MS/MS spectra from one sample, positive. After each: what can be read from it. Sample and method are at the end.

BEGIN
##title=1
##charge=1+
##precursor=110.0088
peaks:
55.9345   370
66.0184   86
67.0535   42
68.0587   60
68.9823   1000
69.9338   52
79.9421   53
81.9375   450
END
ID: Likely inorganic or metal-containing ion.

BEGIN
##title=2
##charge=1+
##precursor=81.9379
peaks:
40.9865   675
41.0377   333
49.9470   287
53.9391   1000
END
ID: Likely inorganic or metal-containing ion.

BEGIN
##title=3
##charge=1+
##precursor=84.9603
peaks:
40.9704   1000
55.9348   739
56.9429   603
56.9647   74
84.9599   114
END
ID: Likely inorganic or metal-containing ion.

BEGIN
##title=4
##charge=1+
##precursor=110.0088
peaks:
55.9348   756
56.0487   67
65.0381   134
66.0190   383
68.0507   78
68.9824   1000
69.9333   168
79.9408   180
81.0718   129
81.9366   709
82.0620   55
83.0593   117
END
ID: Likely inorganic or metal-containing ion.

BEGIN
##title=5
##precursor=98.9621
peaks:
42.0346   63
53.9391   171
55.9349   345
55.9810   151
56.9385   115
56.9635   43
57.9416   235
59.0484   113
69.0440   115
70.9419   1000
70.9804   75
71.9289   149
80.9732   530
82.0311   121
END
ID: Likely inorganic or metal-containing ion.

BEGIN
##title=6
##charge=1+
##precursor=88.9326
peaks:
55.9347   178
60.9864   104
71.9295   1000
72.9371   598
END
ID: Likely inorganic or metal-containing ion.

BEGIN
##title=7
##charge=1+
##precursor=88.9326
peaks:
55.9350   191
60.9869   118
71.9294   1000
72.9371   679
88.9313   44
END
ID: Likely inorganic or metal-containing ion.

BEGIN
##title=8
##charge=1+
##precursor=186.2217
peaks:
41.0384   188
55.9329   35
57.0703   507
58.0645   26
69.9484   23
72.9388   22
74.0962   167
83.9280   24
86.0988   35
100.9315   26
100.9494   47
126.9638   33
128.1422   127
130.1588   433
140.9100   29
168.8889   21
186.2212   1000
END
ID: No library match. Ranked ion formulas (unconfirmed): C12H28N+, score 0.72. Top candidate: [M+H]+ of C12H27N. Under C12H28N+: main product ions: 130.1588 C8H20N+, 74.0962 C4H12N+, 58.0645 C3H8N+, 57.0703 C4H9+, 41.0384 C3H5+. Losses from the precursor: C4H8 to 130.1588.

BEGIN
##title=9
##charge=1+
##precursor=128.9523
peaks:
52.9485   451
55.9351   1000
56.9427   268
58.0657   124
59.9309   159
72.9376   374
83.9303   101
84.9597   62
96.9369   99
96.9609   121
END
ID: Likely inorganic or metal-containing ion.

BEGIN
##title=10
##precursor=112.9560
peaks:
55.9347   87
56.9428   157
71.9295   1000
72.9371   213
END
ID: Likely inorganic or metal-containing ion.

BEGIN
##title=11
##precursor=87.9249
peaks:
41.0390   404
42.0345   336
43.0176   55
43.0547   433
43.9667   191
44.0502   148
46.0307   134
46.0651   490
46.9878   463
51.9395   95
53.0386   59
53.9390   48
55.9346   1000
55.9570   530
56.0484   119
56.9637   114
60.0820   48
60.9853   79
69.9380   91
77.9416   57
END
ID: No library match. No confident formula.

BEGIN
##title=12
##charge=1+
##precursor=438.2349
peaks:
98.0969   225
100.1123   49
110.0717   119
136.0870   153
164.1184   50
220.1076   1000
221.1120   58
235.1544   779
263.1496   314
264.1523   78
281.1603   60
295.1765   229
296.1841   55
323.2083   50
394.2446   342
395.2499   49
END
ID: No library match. No confident formula. Losses from the precursor: CO2 to 394.2446, C8H13NO5 to 235.1544. Low-mass fragments fit 98.0969 C6H12N+.

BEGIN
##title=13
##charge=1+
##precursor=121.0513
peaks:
40.0185   20 C2H2N+ (C3H3N3 lost)
52.0184   47 C3H2N+ (C2H3N3 lost)
60.9868   21
65.0372   29
67.0291   189 C3H3N2+ (C2H2N2 lost)
75.0015   23
79.9418   34
94.0399   431 C4H4N3+ (HCN lost)
121.0509   1000 C5H5N4+ (precursor)
END
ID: Tentatively Purine, c1ncc2nc[nH]c2n1 (C5H4N4, [M+H]+). This spectrum alone may not be enough to confirm it.
Candidates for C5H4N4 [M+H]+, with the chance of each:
  Purine, c1ncc2nc[nH]c2n1 (0.55)
  4-aminopyrimidine-5-carbonitrile, N#Cc1cncnc1N (0.03)
  none of these (0.42)

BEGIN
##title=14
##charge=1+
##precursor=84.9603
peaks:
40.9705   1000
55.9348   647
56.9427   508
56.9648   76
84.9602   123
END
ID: Likely inorganic or metal-containing ion.

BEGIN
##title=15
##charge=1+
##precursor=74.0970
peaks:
44.0498   170 C2H6N+ (C2H6 lost)
46.0653   1000 C2H8N+ (C2H4 lost)
49.9882   51
56.9352   730
57.0441   41
57.9333   56
74.0973   493 C4H12N+ (precursor)
END
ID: Best ion formula, uncertain: C4H12N+. Possibly formed in the source.

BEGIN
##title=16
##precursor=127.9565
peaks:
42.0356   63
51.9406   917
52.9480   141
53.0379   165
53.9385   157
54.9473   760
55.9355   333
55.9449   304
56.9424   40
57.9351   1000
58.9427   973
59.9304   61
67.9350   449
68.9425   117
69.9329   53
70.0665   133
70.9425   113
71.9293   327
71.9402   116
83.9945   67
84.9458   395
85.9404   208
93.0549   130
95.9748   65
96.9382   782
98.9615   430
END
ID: Likely inorganic or metal-containing ion.

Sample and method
Organism: Homo sapiens
MS platform: 6545 Q-TOF LC/MS
Dose: 30 uL injection
Project: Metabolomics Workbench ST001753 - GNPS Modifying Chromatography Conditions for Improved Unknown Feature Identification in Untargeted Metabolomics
Keywords: GNPS
MassIVE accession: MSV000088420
